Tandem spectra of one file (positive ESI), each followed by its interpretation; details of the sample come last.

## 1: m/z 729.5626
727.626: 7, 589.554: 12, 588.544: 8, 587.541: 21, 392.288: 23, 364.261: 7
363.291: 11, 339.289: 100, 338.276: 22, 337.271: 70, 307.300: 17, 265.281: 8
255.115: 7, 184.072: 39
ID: Best ion formula, uncertain: C41H79NO7P+. What was isolated is the M+1 isotope of that ion. Confidence 0.89. It comes off at 727 s.

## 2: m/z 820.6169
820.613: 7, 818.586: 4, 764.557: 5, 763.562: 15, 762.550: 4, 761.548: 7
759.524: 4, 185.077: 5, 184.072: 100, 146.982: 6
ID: A weak lead: PC O-40:6, C48H86NO7P, [M+H]+. This scan alone may not settle the call. Confidence 0.69. It comes off at 728 s.

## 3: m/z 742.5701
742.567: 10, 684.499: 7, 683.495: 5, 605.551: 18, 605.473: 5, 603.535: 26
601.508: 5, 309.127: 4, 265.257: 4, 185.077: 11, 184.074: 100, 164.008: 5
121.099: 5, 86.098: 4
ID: Probably PC O-34:3, C42H80NO7P, as [M+H]+. This scan alone may not settle the call. Confidence 0.72. It comes off at 731 s.

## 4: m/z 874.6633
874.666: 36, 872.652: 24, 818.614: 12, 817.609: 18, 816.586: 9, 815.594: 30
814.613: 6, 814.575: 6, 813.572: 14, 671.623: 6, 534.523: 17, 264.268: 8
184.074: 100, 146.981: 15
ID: Fragments: 816.586 C46H84NNaO7P+, 534.523 C35H68NO2+, 146.981 C2H5NaO4P+. Best ion formula, uncertain: C50H94NNaO7P+. Confidence 0.58. It comes off at 732 s.

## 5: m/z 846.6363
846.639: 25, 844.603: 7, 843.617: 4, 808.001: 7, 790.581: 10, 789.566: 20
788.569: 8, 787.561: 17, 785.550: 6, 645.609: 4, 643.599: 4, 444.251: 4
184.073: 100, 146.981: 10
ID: A weak lead: PC O-42:7, C50H88NO7P, [M+H]+. This scan alone may not settle the call. Confidence 0.69. It comes off at 732 s.

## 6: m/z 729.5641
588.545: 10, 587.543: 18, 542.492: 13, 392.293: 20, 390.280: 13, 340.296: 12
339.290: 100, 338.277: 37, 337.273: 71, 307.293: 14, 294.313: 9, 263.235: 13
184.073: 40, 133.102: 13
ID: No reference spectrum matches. Formula: undetermined. It comes off at 732 s.

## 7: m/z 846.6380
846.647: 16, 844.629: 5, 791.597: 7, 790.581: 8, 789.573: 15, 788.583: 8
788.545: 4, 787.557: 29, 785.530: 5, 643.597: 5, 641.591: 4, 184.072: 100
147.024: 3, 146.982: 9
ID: A weak lead: PC O-42:7, C50H88NO7P, [M+H]+. This scan alone may not settle the call. Confidence 0.67. It comes off at 733 s.

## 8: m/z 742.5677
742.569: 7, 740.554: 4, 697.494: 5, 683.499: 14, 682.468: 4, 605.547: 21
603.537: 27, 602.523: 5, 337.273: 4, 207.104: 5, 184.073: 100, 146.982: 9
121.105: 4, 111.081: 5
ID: Best ion formula, uncertain: C40H82NNaO7P+. Another ion of the same compound would help confirm this. Confidence 0.60. It comes off at 735 s.

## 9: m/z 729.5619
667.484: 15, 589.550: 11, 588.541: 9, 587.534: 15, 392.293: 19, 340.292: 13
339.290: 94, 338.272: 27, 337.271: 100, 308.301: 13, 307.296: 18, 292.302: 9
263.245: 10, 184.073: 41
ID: Best ion formula, uncertain: C41H79NO7P+. What was isolated is the M+1 isotope of that ion. It comes off at 736 s.

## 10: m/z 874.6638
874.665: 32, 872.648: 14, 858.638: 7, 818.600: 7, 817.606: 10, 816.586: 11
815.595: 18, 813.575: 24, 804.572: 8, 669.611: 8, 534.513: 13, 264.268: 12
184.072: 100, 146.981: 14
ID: Probably PC O-44:7, C52H92NO7P, as [M+H]+. This scan alone may not settle the call. Confidence 0.72. It comes off at 737 s.

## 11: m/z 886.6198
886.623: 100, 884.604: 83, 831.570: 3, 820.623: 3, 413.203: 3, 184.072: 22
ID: Composition C46H89NNaO13+; not identified further. Another ion of the same compound would help confirm this. It comes off at 738 s.

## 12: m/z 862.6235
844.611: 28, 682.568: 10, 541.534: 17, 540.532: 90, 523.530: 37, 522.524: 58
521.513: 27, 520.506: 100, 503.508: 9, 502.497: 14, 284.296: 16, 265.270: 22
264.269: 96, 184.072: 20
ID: Best ion formula, uncertain: C46H88NO13+. The call may need more than this one scan. Confidence 0.65. It comes off at 738 s.

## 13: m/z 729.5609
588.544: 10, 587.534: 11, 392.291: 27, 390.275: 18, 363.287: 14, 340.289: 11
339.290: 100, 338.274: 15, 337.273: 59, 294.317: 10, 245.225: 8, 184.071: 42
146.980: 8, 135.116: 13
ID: Best ion formula, uncertain: C41H79NO7P+. Class: Glycerophospholipids. What was isolated is the M+1 isotope of that ion. Confidence 0.88. It comes off at 739 s.

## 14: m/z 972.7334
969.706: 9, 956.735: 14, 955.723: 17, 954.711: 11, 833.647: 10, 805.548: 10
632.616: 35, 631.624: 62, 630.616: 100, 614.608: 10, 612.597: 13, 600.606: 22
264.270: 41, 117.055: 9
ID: A weak lead: Hex2Cer 42:2;O2, C54H101NO13, [M+H]+. This scan alone may not settle the call. Confidence 0.69. It comes off at 740 s.

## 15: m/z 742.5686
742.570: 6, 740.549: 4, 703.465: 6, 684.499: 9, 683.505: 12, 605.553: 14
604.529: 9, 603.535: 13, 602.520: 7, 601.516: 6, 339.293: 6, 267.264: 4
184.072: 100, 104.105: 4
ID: Best ion formula, uncertain: C40H82NNaO7P+. Another ion of the same compound would help confirm this. Confidence 0.80. It comes off at 743 s.

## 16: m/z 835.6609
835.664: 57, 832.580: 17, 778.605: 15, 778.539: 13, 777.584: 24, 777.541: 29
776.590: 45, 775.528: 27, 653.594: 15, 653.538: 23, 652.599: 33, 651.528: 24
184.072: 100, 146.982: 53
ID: Fragment formulas: 777.584 C43H83N2NaO6P+, 776.590 C44H84NNaO6P+, 146.982 C2H5NaO4P+. Composition C47H93N2NaO6P+; not identified further. Confidence 0.93. It comes off at 744 s.

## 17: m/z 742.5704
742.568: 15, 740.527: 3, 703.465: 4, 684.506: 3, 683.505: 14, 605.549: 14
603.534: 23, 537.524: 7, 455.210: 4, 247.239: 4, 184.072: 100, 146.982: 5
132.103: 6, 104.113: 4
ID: Fragments: 605.549 C39H73O4+, 603.534 C39H71O4+, 537.524 C35H69O3+. Probably PC O-34:3, C42H80NO7P, as [M+H]+. Confidence 0.74. It comes off at 745 s.

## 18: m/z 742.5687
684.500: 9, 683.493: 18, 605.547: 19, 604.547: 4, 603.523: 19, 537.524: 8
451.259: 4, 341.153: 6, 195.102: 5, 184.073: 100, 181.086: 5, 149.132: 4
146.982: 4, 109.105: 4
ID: Best ion formula, uncertain: C40H82NNaO7P+. Another ion of the same compound would help confirm this. Confidence 0.65. It comes off at 747 s.

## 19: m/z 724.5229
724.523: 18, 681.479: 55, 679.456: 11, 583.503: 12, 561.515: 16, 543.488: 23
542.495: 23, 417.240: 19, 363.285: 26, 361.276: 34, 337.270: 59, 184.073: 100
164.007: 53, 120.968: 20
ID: Fragments: 681.479 C37H71NaO7P+, 337.270 C19H38NaO3+, 164.007 C2H8NNaO4P+, 120.968 C2H2O4P+. Best ion formula, uncertain: C39H76NNaO7P+. Confidence 0.58. It comes off at 748 s.

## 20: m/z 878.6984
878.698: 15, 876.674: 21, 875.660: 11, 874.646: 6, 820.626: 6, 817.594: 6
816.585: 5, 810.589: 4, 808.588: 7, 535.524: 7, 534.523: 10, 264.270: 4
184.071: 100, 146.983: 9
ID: Main product ions: 535.524 C39H67+, 534.523 C35H68NO2+, 146.983 C4H4O4P+. Best ion formula, uncertain: C52H97NO7P+. It comes off at 748 s.

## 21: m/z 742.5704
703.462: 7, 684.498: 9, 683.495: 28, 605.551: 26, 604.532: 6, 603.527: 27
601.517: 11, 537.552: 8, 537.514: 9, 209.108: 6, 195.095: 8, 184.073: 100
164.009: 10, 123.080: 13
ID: Assigned ions: 605.551 C39H73O4+, 601.517 C39H69O4+, 123.080 C8H11O+. Probably PC O-34:3, C42H80NO7P, as [M+H]+. Confidence 0.73. It comes off at 750 s.

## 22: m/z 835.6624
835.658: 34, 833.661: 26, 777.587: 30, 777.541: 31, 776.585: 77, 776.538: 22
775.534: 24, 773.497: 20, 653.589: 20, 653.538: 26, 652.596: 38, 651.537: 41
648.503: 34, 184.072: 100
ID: Composition C47H93N2NaO6P+; not identified further. This scan alone may not settle the call. It comes off at 751 s.

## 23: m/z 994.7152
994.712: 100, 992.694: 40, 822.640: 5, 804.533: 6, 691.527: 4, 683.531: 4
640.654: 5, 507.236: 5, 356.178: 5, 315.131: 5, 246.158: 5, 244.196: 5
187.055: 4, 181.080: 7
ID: Best ion formula, uncertain: C54H101NNaO13+. Another ion of the same compound would help confirm this. It comes off at 751 s.

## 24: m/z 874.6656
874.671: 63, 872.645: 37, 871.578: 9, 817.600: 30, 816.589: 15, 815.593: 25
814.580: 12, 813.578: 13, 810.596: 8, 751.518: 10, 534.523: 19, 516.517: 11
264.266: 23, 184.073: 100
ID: Probably PC O-44:7, C52H92NO7P, as [M+H]+. Confidence 0.74. It comes off at 755 s.

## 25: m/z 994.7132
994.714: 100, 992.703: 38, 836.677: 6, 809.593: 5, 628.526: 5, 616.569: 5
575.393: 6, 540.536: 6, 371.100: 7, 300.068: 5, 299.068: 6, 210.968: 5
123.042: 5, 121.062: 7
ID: Composition C54H101NNaO13+; not identified further. Another ion of the same compound would help confirm this. It comes off at 757 s.

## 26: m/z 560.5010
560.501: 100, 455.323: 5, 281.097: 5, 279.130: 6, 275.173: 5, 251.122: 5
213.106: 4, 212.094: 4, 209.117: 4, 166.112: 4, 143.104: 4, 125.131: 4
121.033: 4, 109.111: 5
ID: Composition C34H67NNaO3+; not identified further. Another ion of the same compound would help confirm this. It comes off at 759 s.

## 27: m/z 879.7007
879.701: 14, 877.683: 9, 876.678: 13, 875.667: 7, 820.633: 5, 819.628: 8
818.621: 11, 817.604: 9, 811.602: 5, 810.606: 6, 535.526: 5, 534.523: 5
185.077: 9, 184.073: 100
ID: Probably PC O-44:5, C52H96NO7P, as [M+H]+. What was isolated is the M+1 isotope of that ion. Confidence 0.77. It comes off at 760 s.

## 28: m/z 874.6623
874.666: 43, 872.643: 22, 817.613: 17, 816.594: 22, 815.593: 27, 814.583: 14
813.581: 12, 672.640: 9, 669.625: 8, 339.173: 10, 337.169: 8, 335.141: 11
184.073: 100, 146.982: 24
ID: Best ion formula, uncertain: C52H93NO7P+. This scan alone may not settle the call. Confidence 0.73. It comes off at 761 s.

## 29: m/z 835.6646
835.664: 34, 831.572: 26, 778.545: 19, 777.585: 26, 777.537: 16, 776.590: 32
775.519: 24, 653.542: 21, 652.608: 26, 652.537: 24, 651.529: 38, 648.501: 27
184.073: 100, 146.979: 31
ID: Best ion formula, uncertain: C49H92N2O6P+. This scan alone may not settle the call. It comes off at 761 s.

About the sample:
Organism: Homo sapiens
Mass spectrometer: maXis
Study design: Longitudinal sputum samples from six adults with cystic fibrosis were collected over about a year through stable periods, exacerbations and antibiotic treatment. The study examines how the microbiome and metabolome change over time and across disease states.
Extract: ethyl acetate and methanol
Method: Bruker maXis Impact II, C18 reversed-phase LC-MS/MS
Material: sputum
Clinical group: cystic fibrosis
Dataset: Longitudinal CF Sputum Samples
Tags: Cystic Fibrosis
Repository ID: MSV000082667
